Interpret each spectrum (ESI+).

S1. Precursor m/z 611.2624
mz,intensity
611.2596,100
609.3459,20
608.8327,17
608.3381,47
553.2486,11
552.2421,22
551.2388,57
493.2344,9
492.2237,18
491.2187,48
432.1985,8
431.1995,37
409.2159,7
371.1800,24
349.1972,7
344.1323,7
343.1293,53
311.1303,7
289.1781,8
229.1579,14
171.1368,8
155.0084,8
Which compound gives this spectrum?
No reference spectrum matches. No formula scored well. Neutral losses: C2H4O2 to 551.2388, C6H12O6 to 431.1995. tR 377 s.

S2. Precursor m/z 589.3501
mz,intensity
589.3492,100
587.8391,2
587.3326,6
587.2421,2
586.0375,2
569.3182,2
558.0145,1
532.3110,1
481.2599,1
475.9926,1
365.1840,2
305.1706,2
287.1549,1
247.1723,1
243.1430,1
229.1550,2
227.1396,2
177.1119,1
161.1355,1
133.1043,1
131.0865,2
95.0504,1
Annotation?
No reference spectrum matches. No formula scored well. Small ions: 131.0865 C10H11+. tR 359 s.

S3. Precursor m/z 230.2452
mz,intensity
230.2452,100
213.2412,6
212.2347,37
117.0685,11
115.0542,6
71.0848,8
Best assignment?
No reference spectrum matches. No formula scored well. Neutral losses: H2O to 212.2347. Small ions: 71.0848 C5H11+. tR 355 s.

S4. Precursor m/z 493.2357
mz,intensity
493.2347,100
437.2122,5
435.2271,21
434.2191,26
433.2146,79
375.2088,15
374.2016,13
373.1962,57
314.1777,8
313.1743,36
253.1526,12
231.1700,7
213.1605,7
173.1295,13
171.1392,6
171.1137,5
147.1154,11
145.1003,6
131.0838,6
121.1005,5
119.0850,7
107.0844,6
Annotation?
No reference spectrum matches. No formula scored well. Neutral losses: C2H4O2 to 433.2146, C6H12O6 to 313.1743. Small ions: 171.1392 C10H19O2+, 119.0850 C9H11+. tR 385 s.

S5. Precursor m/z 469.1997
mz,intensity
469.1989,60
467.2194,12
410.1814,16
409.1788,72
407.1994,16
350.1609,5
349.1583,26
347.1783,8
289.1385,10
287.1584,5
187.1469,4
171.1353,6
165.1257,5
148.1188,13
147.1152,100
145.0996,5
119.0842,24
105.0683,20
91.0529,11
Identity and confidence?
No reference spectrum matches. No formula scored well. Neutral losses: C2H4O2 to 409.1788, C6H12O6 to 289.1385. tR 362 s.

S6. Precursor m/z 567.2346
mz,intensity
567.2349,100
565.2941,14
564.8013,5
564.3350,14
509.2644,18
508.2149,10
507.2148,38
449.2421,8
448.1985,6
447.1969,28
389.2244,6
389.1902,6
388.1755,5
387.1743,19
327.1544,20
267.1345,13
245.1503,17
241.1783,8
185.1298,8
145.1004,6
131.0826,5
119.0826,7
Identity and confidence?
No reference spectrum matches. No formula scored well. Neutral losses: C2H4O2 to 507.2148. tR 381 s.

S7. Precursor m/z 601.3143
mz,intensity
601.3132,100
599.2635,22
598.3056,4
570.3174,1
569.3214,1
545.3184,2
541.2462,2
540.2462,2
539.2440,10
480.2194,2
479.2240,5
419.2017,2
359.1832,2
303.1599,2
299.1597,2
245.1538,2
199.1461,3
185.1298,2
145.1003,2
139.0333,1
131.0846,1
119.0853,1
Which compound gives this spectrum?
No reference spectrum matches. No formula scored well. Small ions: 119.0853 C9H11+. tR 355 s.

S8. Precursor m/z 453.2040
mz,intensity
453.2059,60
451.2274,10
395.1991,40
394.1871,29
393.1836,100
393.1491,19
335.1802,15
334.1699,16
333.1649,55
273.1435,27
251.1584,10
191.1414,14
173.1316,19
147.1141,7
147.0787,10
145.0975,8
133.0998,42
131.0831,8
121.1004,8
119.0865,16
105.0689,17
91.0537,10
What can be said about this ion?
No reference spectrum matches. No formula scored well. Neutral losses: C2H4O2 to 393.1836. Small ions: 119.0865 C9H11+. tR 352 s.

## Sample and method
Species: Homo sapiens
MS platform: maXis
Study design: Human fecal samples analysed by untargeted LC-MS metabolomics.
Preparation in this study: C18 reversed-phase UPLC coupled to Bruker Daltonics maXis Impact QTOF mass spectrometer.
Run details: method: C18 reversed-phase UPLC, Bruker maXis Impact QTOF; material: feces
Study: ONR - Human- QTOF
